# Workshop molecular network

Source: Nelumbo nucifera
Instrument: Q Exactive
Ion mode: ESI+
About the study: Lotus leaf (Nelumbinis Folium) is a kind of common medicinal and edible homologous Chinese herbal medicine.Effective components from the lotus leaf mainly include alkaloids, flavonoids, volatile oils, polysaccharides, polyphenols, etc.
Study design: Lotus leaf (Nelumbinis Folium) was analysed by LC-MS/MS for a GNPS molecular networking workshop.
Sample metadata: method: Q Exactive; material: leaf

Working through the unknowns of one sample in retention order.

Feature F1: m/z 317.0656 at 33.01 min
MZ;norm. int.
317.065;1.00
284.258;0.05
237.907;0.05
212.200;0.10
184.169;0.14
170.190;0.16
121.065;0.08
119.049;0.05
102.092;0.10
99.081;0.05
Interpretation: Fragments with one fitting formula: 121.065 C8H9O+, 102.092 C5H12NO+, 99.081 C6H11O+. No formula scored well. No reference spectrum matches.

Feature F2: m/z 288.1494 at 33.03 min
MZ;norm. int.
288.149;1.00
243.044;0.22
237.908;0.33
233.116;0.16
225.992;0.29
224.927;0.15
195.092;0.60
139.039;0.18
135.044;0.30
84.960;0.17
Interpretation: Tentatively C.I. Basic Red 9, N=C1C=CC(=C(c2ccc(N)cc2)c2ccc(N)cc2)C=C1 (C19H17N3, [M+H]+).

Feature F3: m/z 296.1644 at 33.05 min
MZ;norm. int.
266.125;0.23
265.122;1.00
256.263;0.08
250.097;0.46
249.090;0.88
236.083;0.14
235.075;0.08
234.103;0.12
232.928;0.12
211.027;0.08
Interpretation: Neutral losses: CH5N to 265.122. Best ion formula, uncertain: C19H22NO2+. This spectrum alone may not be enough to confirm it.

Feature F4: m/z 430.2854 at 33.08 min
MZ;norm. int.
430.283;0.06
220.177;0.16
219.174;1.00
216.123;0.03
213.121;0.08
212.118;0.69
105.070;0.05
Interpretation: Best ion formula, uncertain: C28H36N3O+.
Candidates for C28H35N3O [M+H]+, with the chance of each: CC(C)(C)c1cc(CNC(=Nc2ccccc2)Nc2ccccc2)cc(C(C)(C)C)c1O (in silico): 13%; not listed: 87%

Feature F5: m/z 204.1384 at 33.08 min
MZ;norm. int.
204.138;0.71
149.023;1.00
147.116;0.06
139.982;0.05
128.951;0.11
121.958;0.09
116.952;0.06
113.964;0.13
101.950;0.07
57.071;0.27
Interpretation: Best ion formula, uncertain: C13H18NO+. This spectrum alone may not be enough to confirm it. Much of the strong signal is not assigned to this ion.

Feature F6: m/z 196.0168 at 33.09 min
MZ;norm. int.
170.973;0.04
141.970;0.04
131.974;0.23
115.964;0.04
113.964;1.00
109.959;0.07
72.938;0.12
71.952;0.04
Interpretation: Reads as inorganic or metal-containing ion.

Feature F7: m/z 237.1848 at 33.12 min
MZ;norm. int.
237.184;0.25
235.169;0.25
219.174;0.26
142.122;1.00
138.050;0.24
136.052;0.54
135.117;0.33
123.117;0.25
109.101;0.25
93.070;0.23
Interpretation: Neutral losses: H2O to 219.174. Likely formula C15H24O2 ([M+H]+, ion C15H25O2+).

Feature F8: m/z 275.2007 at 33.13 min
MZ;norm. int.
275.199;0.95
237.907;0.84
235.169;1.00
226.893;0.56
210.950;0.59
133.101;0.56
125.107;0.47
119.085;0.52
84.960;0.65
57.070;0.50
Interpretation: Fragments with one fitting formula: 133.101 C10H13+, 125.107 C7H13N2+, 119.085 C9H11+, 57.070 C4H9+. No formula scored well. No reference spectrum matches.

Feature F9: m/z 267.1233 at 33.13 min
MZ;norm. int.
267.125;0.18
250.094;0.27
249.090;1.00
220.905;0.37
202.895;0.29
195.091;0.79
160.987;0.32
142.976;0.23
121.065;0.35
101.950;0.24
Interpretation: Neutral losses: C6H10O4 to 121.065. Fragments with one fitting formula: 121.065 C8H9O+. No formula scored well. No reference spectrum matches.

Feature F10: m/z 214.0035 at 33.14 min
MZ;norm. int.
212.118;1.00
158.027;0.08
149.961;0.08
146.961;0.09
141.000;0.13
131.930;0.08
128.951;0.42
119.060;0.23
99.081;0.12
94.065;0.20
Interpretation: No formula scored well. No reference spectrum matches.

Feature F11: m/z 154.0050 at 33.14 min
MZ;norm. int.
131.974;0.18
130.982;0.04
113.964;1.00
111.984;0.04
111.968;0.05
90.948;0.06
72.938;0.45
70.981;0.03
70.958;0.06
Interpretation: Reads as inorganic or metal-containing ion.

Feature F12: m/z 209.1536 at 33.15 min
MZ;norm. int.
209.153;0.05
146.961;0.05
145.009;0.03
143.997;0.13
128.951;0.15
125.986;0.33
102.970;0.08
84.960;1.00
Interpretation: Best ion formula, uncertain: C13H21O2+. This spectrum alone may not be enough to confirm it. Much of the strong signal is not assigned to this ion.

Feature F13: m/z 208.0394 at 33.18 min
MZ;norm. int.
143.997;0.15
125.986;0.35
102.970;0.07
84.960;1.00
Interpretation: Reads as inorganic or metal-containing ion.

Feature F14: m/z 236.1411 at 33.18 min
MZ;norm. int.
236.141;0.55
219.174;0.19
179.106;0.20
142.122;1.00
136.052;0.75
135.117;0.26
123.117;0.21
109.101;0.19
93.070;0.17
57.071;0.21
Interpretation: Fragments with one fitting formula: 142.122 C8H16NO+, 135.117 C10H15+, 123.117 C9H15+, 109.101 C8H13+, 93.070 C7H9+. No formula scored well. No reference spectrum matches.

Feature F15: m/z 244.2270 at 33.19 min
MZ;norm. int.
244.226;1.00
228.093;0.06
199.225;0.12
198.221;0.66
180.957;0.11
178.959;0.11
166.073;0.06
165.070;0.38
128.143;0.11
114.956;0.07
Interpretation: Neutral losses: CH2O2 to 198.221. Likely formula C14H29NO2 ([M+H]+, ion C14H30NO2+).

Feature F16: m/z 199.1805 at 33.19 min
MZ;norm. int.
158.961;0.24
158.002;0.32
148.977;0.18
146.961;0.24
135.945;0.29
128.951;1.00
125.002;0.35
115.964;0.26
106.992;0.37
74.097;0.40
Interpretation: Best ion formula, uncertain: C11H23N2O+. This spectrum alone may not be enough to confirm it. Much of the strong signal is not assigned to this ion.

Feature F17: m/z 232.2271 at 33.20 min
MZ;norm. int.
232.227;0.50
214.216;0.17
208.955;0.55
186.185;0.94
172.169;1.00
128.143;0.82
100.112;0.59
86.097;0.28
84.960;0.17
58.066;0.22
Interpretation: Neutral losses: H2O to 214.216, C2H6O to 186.185. Best ion formula, uncertain: C13H30NO2+.

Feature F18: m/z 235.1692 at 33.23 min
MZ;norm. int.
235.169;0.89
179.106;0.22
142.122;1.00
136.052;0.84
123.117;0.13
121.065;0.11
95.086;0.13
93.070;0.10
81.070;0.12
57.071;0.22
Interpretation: Neutral losses: C4H8 to 179.106. Likely formula C15H22O2 ([M+H]+, ion C15H23O2+).

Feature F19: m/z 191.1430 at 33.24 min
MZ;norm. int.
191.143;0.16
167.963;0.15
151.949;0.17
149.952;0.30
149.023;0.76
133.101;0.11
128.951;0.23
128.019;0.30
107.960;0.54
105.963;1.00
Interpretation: Best ion formula, uncertain: C13H19O+. Much of the strong signal is not assigned to this ion.

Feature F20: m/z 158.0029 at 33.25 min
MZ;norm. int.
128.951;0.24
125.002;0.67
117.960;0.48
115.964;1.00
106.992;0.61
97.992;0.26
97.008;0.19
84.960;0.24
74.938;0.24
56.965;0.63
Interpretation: Reads as inorganic or metal-containing ion.

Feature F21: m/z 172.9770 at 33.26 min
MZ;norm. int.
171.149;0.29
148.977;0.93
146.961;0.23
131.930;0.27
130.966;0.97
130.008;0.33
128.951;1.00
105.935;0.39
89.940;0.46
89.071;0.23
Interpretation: Reads as inorganic or metal-containing ion.

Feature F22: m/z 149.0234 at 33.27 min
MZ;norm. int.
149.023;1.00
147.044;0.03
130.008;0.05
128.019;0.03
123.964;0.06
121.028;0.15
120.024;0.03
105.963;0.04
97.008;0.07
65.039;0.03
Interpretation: Neutral losses: CO to 121.028. The ion is C8H5O3+.

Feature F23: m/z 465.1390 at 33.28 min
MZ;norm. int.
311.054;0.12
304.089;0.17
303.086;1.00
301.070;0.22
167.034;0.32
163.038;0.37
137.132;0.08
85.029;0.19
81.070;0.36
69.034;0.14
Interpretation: Neutral losses: C6H10O5 to 303.086. Likely formula C22H24O11 ([M+H]+, ion C22H25O11+). Likely class: Flavonoids.

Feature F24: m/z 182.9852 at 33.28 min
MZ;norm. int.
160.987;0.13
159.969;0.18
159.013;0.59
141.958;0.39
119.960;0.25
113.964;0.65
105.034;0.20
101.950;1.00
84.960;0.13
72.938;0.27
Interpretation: Reads as inorganic or metal-containing ion.

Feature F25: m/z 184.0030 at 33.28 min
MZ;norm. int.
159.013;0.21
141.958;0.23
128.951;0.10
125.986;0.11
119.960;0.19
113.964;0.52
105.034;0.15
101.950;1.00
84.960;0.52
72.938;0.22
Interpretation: Reads as inorganic or metal-containing ion.

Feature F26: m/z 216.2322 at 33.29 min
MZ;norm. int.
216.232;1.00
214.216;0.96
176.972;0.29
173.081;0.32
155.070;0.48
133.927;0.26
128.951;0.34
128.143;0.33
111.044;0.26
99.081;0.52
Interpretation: Likely formula C13H29NO ([M+H]+, ion C13H30NO+).

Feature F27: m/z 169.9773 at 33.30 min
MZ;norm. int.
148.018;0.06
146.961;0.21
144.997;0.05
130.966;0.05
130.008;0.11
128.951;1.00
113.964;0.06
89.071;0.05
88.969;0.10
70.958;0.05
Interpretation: Reads as inorganic or metal-containing ion.

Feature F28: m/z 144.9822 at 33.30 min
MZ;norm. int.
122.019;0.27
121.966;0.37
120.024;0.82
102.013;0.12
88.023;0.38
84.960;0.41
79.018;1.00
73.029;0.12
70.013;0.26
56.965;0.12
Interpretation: Neutral losses: C2H4O2 to 84.960. No formula scored well. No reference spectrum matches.

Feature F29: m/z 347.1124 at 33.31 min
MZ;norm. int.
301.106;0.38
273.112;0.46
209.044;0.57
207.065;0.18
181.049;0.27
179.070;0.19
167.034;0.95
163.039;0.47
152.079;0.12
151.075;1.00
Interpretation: Neutral losses: CH2O2 to 301.106, C2H2O3 to 273.112. Tentatively COc1cc(O)c2c(c1)OC(c1ccc(OC)c(OC)c1)C(O)C2=O or a related isomer (C18H18O7, [M+H]+).
Candidates for C18H18O7 [M+H]+, with the chance of each: COc1cc(O)c2c(c1)OC(c1ccc(OC)c(OC)c1)C(O)C2=O: 15%; not listed: 85%

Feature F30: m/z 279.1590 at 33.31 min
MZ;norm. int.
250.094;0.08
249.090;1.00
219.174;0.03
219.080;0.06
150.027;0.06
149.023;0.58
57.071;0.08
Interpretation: Likely formula C16H22O4 ([M+H]+, ion C16H23O4+). Much of the strong signal is not assigned to this ion.
